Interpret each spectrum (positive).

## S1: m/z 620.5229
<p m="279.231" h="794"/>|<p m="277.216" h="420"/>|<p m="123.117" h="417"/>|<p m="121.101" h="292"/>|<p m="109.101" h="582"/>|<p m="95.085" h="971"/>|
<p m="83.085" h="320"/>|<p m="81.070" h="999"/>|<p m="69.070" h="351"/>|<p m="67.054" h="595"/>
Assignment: Likely formula C38H66O5 ([M+NH4]+, ion C38H70NO5+). (p = 0.77). Observed at 9.7 min.
Peak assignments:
  67.054: C5H7+
  69.070: C5H9+
  81.070: C6H9+
  83.085: C6H11+
  95.085: C7H11+
  109.101: C8H13+
  123.117: C9H15+
  277.216: C18H29O2+
  279.231: C18H31O2+

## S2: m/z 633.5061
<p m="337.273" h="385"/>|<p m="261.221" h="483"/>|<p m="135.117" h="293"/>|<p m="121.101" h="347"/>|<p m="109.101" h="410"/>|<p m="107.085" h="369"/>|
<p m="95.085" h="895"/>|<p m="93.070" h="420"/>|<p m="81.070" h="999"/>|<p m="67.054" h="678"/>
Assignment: Tentative composition C39H69O6+. Observed at 9.5 min.
Peak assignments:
  67.054: C5H7+
  81.070: C6H9+
  93.070: C7H9+
  95.085: C7H11+
  107.085: C8H11+
  109.101: C8H13+
  135.117: C10H15+
  261.221: C18H29O+
  337.273: C21H37O3+

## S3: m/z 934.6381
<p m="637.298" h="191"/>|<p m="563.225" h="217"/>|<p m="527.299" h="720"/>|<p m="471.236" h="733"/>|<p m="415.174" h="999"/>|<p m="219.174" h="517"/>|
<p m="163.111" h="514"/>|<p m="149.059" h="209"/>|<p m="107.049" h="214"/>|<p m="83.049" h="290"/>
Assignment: [M+NH4]+ of C56H84O10, probably CC(C)(C)c1cc(CCC(=O)OCC(CO)(COC(=O)CCc2cc(C(C)(C)C)c(O)c(C(C)(C)C)c2)COC(=O)CCc2cc(C(C)(C)C)c(O)c(C(C)(C)C)c2)cc(C(C)(C)C)c1O. (p = 0.75). Observed at 9.6 min.
Chance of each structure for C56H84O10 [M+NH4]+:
  CC(C)(C)c1cc(CCC(=O)OCC(CO)(COC(=O)CCc2cc(C(C)(C)C)c(O)c(C(C)(C)C)c2)COC(=O)CCc2cc(C(C)(C)C)c(O)c(C(C)(C)C)c2)cc(C(C)(C)C)c1O (0.75)
  none of these (0.25)
Peak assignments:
  83.049: C5H7O+
  107.049: C7H7O+ hydroxybenzyl
  149.059: C9H9O2+
  163.111: C11H15O+
  219.174: C15H23O+ (*Cc1cc(C(C)(C)C)c(O)c(C(C)(C)C)c1)
  415.174: C23H27O7+
  471.236: C27H35O7+
  527.299: C31H43O7+
  637.298: C36H45O10+

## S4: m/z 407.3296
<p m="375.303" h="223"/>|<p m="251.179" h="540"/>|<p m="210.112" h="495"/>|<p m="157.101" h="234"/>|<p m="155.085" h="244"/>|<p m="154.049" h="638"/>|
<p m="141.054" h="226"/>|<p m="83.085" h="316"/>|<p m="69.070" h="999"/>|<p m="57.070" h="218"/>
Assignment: Tentative composition C29H43O+. (p = 0.59). Observed at 9.6 min.
Chance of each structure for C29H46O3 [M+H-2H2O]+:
  COC1C=C2C(=CCC3(C)C2CCC3C(C)C=CC(C)C(C)C)C2(C)CCC(O)CC12O (0.17)
  none of these (0.83)
Peak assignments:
  57.070: C4H9+
  69.070: C5H9+
  83.085: C6H11+
  155.085: C12H11+
  157.101: C12H13+
  251.179: C19H23+
  375.303: C28H39+ (CH4O lost)

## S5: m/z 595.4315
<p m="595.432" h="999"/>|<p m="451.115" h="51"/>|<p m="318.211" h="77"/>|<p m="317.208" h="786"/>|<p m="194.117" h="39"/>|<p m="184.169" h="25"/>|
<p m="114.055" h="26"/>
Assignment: Likely formula C36H60O5 ([M+Na]+, ion C36H60NaO5+). (p = 0.82). Observed at 9.5 min.
Peak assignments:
  317.208: C18H30NaO3+
  595.432: C36H60NaO5+ (precursor)

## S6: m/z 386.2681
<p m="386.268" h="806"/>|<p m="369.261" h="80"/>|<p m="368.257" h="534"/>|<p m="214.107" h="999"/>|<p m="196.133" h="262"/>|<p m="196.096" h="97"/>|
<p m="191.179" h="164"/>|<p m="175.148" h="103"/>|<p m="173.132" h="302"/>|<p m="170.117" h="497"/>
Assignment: Likely formula C24H35NO3 ([M+H]+, ion C24H36NO3+). (p = 0.92). Observed at 9.6 min.
Peak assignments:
  170.117: C9H16NO2+
  173.132: C13H17+
  175.148: C13H19+
  191.179: C14H23+
  196.096: C10H14NO3+
  196.133: C11H18NO2+
  368.257: C24H34NO2+ (H2O lost)
  386.268: C24H36NO3+ (precursor)

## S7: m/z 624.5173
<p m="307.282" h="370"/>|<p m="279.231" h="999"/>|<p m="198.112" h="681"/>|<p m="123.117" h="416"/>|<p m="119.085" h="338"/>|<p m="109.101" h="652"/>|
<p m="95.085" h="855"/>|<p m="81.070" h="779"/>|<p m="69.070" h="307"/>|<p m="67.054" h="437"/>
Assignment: Tentative formulas, best first: C37H70NO6+ 0.82. Under C37H70NO6+: fragments: 279.231 C18H31O2+, 198.112 C10H16NO3+, 123.117 C9H15+, 119.085 C9H11+, 109.101 C8H13+, 95.085 C7H11+, 81.070 C6H9+, 69.070 C5H9+, 67.054 C5H7+. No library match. Observed at 9.5 min.

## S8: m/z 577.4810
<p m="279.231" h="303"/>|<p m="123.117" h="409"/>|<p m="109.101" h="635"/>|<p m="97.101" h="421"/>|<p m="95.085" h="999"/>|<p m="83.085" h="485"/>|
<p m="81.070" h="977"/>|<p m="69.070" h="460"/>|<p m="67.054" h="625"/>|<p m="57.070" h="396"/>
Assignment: Tentative composition C36H65O5+. A better scan would help confirm this. (p = 0.90). Observed at 9.6 min.
Peak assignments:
  57.070: C4H9+
  67.054: C5H7+
  69.070: C5H9+
  81.070: C6H9+
  83.085: C6H11+
  95.085: C7H11+
  97.101: C7H13+
  109.101: C8H13+
  123.117: C9H15+
  279.231: C18H31O2+

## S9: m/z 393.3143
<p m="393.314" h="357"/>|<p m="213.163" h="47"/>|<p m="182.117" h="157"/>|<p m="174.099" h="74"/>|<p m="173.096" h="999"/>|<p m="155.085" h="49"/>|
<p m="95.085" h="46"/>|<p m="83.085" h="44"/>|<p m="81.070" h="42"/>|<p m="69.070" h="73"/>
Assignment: Likely formula C28H40O ([M+H]+, ion C28H41O+). (p = 0.88). Observed at 9.6 min.
Chance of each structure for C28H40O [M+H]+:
  ergosta-4,6,8,22-tetraen-3-one, CC(C)C(C)C=CC(C)C1CCC2C3=C(CCC21C)C1(C)CCC(=O)C=C1C=C3 (0.30)
  Cc1c2c(cc3c1CCC1(C)C3CCC1C(C)C=CC(C)C(C)C)CCC(=O)C2 (in silico) (0.03)
  none of these (0.67)
Peak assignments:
  69.070: C5H9+
  81.070: C6H9+
  83.085: C6H11+
  95.085: C7H11+
  155.085: C12H11+
  173.096: C12H13O+
  213.163: C16H21+
  393.314: C28H41O+ (precursor)

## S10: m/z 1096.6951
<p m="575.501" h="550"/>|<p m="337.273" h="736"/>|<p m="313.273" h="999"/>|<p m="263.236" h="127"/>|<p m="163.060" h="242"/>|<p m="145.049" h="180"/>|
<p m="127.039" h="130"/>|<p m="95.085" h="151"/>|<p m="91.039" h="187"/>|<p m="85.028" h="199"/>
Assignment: Fragments with one fitting formula: 163.060 C6H11O5+, 145.049 C6H9O4+, 127.039 C6H7O3+, 95.085 C7H11+, 91.039 C3H7O3+, 85.028 C4H5O2+. No formula scored well. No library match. Observed at 9.7 min.

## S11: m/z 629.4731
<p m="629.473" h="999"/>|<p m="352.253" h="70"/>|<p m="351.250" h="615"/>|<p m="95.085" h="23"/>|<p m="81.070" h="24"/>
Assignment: Tentative composition C37H66NaO6+. (p = 0.66). Observed at 9.5 min.
Peak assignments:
  351.250: C19H36NaO4+
  629.473: C37H66NaO6+ (precursor)

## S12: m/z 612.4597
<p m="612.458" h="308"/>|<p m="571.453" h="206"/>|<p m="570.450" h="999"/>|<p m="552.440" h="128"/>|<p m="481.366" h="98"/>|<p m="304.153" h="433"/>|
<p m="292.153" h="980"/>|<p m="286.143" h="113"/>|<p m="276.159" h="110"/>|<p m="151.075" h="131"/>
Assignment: Neutral losses: C2H2O to 570.450, C2H4O2 to 552.440. Tentative formulas, best first: C38H62NO5+ 0.52. Under C38H62NO5+: fragment formulas: 570.450 C36H60NO4+, 552.440 C36H58NO3+, 481.366 C32H49O3+, 304.153 C17H22NO4+, 292.153 C16H22NO4+, 286.143 C17H20NO3+, 276.159 C16H22NO3+, 151.075 C9H11O2+. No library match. Observed at 9.7 min.

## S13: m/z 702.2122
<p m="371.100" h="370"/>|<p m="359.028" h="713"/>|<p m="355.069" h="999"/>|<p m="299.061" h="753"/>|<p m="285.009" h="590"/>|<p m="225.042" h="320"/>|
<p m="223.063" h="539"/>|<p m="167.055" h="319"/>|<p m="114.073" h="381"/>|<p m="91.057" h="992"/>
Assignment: Reads as siloxane background ion. (p = 0.95). Observed at 9.6 min.

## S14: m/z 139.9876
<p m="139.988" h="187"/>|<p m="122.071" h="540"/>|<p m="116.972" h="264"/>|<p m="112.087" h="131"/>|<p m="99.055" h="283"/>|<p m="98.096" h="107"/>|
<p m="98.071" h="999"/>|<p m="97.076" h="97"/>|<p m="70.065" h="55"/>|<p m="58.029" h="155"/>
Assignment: No formula scored well. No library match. Observed at 9.6 min.

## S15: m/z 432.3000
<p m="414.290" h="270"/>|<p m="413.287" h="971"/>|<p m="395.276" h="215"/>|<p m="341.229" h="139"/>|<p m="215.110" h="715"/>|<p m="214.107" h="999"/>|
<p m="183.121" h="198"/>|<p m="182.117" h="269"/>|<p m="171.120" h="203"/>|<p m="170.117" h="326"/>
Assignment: Fragments with one fitting formula: 170.117 C9H16NO2+. No formula scored well. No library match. Observed at 9.6 min.

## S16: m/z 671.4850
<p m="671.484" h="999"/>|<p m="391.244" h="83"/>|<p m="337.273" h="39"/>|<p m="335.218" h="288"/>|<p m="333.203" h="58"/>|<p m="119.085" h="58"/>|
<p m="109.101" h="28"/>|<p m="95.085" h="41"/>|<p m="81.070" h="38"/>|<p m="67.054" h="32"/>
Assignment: Tentative composition C39H68NaO7+. Observed at 9.5 min.
Peak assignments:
  67.054: C5H7+
  81.070: C6H9+
  95.085: C7H11+
  109.101: C8H13+
  119.085: C9H11+
  333.203: C18H30NaO4+
  335.218: C18H32NaO4+
  337.273: C21H37O3+
  391.244: C21H36NaO5+
  671.484: C39H68NaO7+ (precursor)

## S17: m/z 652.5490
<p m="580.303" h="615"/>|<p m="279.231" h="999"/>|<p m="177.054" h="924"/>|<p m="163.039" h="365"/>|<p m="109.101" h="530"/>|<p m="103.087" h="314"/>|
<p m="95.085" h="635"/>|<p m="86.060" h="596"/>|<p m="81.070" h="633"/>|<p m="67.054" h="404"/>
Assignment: Tentative composition C39H74NO6+. (p = 0.81). Observed at 9.5 min.
Peak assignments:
  67.054: C5H7+
  81.070: C6H9+
  95.085: C7H11+
  109.101: C8H13+
  163.039: C9H7O3+
  177.054: C10H9O3+
  279.231: C18H31O2+

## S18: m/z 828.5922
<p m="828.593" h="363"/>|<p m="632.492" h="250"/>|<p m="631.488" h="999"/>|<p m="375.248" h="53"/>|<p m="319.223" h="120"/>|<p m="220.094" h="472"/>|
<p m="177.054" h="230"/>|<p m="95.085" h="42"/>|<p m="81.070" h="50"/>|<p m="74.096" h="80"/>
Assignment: Fragments with one fitting formula: 81.070 C6H9+, 74.096 C4H12N+. No formula scored well. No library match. Observed at 9.7 min.

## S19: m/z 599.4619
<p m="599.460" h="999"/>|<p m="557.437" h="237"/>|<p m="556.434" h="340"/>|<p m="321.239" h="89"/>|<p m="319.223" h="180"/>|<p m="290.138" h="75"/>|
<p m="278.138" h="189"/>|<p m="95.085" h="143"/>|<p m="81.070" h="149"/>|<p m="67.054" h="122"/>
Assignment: Tentative composition C36H64NaO5+. A better scan would help confirm this. Observed at 9.6 min.

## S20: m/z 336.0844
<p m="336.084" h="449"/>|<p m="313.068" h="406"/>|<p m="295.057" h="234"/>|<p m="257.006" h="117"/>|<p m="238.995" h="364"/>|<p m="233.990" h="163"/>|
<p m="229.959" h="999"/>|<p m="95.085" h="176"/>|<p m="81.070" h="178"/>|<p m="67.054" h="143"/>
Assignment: Fragments with one fitting formula: 95.085 C7H11+, 81.070 C6H9+, 67.054 C5H7+. No formula scored well. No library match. Observed at 9.5 min.

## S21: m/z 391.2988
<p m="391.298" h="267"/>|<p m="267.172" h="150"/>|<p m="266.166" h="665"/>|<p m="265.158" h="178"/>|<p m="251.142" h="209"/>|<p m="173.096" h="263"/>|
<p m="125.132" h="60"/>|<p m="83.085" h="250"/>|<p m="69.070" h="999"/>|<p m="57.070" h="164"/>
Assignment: Tentative formulas, best first: C28H39O+ 0.83. Under C28H39O+: fragments: 265.158 C19H21O+, 251.142 C18H19O+, 173.096 C12H13O+, 125.132 C9H17+, 83.085 C6H11+, 69.070 C5H9+, 57.070 C4H9+. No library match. Observed at 9.7 min.

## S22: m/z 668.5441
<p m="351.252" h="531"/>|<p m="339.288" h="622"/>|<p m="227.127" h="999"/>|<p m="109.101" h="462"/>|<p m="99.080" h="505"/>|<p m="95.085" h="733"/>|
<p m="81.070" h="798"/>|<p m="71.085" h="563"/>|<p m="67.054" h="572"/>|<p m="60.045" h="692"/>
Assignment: Tentative composition C39H74NO7+. (p = 0.78). Observed at 9.6 min.
Peak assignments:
  67.054: C5H7+
  71.085: C5H11+
  81.070: C6H9+
  95.085: C7H11+
  99.080: C6H11O+
  109.101: C8H13+
  227.127: C12H19O4+
  339.288: C21H39O3+
  351.252: C21H35O4+

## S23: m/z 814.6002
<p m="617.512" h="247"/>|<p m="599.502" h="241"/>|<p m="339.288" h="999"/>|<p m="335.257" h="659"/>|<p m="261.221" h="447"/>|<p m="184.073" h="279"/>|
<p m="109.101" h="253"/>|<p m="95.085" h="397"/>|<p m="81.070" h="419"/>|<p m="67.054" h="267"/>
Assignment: Fragments with one fitting formula: 109.101 C8H13+, 95.085 C7H11+, 81.070 C6H9+, 67.054 C5H7+. No formula scored well. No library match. Observed at 9.5 min.

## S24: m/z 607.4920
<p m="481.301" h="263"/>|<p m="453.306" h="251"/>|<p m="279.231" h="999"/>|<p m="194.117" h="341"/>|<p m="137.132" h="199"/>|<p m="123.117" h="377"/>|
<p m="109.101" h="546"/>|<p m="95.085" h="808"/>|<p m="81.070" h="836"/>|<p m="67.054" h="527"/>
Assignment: Tentative composition C37H67O6+. Observed at 9.5 min.
Peak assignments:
  67.054: C5H7+
  81.070: C6H9+
  95.085: C7H11+
  109.101: C8H13+
  123.117: C9H15+
  137.132: C10H17+
  279.231: C18H31O2+

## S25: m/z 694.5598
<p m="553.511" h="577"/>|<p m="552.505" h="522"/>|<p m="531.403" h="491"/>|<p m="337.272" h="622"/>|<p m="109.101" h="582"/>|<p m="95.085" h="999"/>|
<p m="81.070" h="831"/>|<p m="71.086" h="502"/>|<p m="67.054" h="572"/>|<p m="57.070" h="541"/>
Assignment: Tentative formulas, best first: C41H76NO7+ 0.82. The first would be C41H75NO7 as [M+H]+. Under C41H76NO7+: peaks explained: 337.272 C21H37O3+, 109.101 C8H13+, 95.085 C7H11+, 81.070 C6H9+, 71.086 C5H11+, 67.054 C5H7+, 57.070 C4H9+. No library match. Observed at 9.5 min.

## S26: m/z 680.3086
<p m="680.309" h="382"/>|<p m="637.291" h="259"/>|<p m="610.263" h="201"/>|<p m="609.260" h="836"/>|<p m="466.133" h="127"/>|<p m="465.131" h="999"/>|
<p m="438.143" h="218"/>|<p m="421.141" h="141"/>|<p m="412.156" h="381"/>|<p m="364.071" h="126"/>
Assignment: No formula scored well. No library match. Observed at 9.7 min.

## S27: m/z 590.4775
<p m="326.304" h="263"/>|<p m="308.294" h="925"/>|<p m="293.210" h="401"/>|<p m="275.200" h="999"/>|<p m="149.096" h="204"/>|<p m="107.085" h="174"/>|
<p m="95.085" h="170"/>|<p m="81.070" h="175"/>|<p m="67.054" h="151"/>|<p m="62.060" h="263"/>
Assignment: Tentative composition C36H64NO5+. A better scan would help confirm this. (p = 0.80). Observed at 9.6 min.
Peak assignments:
  67.054: C5H7+
  81.070: C6H9+
  95.085: C7H11+
  107.085: C8H11+
  149.096: C10H13O+
  275.200: C18H27O2+
  293.210: C18H29O3+
  308.294: C20H38NO+
  326.304: C20H40NO2+

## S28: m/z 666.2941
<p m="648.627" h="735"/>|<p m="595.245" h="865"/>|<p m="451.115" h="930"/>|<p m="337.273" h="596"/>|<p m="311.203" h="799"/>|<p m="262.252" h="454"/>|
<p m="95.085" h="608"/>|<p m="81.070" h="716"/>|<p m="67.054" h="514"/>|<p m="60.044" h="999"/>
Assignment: Fragments with one fitting formula: 95.085 C7H11+, 81.070 C6H9+, 67.054 C5H7+, 60.044 C2H6NO+. No formula scored well. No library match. Observed at 9.6 min.

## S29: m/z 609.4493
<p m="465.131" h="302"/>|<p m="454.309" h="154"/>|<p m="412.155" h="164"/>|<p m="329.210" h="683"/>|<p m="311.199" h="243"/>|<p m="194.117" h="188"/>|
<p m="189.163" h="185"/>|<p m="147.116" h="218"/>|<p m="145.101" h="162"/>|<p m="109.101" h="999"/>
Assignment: Likely formula C39H60O5 ([M+H]+, ion C39H61O5+). A better scan would help confirm this. (p = 0.71). Observed at 9.6 min.
Peak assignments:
  109.101: C8H13+
  145.101: C11H13+
  147.116: C11H15+
  189.163: C14H21+
  311.199: C21H27O2+
  329.210: C21H29O3+

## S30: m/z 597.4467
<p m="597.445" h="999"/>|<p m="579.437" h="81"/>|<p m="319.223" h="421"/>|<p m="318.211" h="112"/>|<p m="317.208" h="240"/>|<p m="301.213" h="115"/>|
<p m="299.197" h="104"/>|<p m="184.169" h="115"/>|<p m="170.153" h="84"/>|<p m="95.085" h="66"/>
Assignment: Likely formula C36H62O5 ([M+Na]+, ion C36H62NaO5+). (p = 0.81). Observed at 9.5 min.
Peak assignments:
  95.085: C7H11+
  299.197: C18H28NaO2+
  301.213: C18H30NaO2+
  317.208: C18H30NaO3+
  319.223: C18H32NaO3+
  579.437: C36H60NaO4+ (H2O lost)
  597.445: C36H62NaO5+ (precursor)

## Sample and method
Species: Alternaria
Instrument: Q Exactive
Material: fungal culture extract
Method: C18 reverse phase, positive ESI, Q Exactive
Time: 3 weeks
Extract: ethyl acetate
Project: Chemical and Genetic Fungal Diversity
Accession: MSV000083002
